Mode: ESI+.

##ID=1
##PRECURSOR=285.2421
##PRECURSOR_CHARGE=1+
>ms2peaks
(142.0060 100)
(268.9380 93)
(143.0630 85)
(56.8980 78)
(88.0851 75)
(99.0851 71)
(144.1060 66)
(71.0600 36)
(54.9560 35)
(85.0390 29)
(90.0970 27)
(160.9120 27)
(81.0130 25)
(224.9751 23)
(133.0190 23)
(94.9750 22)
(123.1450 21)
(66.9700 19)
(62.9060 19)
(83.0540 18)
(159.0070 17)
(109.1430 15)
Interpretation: No confident formula. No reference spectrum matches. Retention 52.9 min.

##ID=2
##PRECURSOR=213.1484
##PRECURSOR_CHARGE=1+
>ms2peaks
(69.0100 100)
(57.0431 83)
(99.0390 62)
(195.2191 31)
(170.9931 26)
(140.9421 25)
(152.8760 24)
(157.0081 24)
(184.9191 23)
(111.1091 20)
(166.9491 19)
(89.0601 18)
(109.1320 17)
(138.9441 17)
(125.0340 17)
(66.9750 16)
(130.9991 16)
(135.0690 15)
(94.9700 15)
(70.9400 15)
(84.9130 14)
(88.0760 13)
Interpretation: No confident formula. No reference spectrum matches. Retention 52.8 min.

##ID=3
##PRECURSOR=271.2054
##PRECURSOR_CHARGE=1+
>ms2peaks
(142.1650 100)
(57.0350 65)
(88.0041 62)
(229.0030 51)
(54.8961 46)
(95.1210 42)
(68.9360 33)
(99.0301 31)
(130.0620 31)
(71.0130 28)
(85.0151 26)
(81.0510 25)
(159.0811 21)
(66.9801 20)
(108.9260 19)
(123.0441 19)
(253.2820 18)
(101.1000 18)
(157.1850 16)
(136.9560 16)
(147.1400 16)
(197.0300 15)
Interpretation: No confident formula. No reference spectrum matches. Retention 52.9 min.

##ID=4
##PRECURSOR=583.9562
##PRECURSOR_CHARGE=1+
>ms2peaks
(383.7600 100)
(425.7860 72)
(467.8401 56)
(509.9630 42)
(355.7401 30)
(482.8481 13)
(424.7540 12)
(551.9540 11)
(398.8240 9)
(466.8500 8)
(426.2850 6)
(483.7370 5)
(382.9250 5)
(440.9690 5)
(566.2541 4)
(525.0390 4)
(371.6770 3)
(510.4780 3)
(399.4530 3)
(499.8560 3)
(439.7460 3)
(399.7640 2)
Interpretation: Likely inorganic or metal-containing ion. Retention 52.8 min.

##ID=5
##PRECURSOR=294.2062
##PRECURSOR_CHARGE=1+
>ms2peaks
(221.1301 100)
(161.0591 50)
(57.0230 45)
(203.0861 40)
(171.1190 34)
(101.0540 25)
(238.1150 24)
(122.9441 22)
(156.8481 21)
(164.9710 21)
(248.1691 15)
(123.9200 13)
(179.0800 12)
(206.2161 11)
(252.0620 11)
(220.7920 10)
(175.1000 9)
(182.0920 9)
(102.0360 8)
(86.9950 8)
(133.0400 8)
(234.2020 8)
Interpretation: Best ion formula, uncertain: C17H28NO3+. Some main peaks are unassigned, so the spectrum may be mixed. Retention 52.8 min.

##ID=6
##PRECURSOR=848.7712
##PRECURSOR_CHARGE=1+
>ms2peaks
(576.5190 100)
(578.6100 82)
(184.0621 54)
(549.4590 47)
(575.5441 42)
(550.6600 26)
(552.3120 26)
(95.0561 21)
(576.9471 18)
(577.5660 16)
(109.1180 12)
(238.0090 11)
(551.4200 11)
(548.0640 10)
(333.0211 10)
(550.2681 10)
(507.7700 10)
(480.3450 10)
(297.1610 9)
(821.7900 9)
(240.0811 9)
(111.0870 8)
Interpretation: Best ion formula, uncertain: C53H102NO6+. Retention 52.9 min.

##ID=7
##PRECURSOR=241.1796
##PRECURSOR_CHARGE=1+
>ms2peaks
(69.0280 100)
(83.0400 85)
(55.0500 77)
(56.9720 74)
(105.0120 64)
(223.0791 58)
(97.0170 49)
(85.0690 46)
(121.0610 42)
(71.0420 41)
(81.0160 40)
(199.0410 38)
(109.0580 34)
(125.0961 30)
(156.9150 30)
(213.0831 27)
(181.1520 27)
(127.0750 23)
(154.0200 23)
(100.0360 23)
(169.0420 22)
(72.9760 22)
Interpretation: No confident formula. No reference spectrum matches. Retention 52.9 min.

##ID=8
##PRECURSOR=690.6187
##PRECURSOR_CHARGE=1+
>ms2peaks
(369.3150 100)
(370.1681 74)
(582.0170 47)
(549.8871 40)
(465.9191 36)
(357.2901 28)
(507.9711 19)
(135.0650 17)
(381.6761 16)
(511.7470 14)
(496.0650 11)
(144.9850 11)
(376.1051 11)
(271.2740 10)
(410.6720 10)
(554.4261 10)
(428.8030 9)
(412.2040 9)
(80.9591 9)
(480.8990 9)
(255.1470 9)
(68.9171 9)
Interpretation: No confident formula. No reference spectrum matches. Retention 52.8 min.

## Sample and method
Organism or sample type: Homo sapiens
Mass spectrometer: Orbitrap Eclipse
Preparation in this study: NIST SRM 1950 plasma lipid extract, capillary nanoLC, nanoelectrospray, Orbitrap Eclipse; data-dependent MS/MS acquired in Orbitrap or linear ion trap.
Method: MS/MS in quadrupole linear ion trap
Material: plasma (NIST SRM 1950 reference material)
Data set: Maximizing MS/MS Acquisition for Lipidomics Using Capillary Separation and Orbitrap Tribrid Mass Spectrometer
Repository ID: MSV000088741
